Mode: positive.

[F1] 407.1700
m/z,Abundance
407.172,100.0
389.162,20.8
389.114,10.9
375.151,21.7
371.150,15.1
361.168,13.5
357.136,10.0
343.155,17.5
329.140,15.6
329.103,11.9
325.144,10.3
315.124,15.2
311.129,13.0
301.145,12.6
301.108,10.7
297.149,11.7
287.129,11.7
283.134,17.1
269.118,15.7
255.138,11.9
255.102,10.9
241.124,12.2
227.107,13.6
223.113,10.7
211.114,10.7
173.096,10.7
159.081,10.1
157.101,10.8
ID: Likely formula C21H26O8 ([M+H]+, ion C21H27O8+). Observed at 330 s.
Possible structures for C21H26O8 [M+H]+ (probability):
11% Ailantinol A, COC(=O)C(C)C1CC(=O)OC2CC3C(C)=CC(=O)C(O)C3(C)C3C(=O)OCC213
89% none of these
Peaks:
157.101 C12H13+
159.081 C11H11O+
173.096 C12H13O+
223.113 C16H15O+
227.107 C15H15O2+
241.124 C16H17O2+
255.102 C16H15O3+
255.138 C17H19O2+
269.118 C17H17O3+
283.134 C18H19O3+
287.129 C17H19O4+
297.149 C19H21O3+
301.108 C17H17O5+
311.129 C19H19O4+
315.124 C18H19O5+
325.144 C20H21O4+
329.103 C18H17O6+
343.155 C20H23O5+
371.150 C21H23O6+
407.172 C21H27O8+ precursor

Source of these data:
Source given for the study: environmental samples
Instrument: Q Exactive
Method: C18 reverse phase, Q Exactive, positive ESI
Extract: solid phase extraction (PPL), methanol
Material: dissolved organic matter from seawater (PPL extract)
Study: Lab ETNP 2017 and 2018
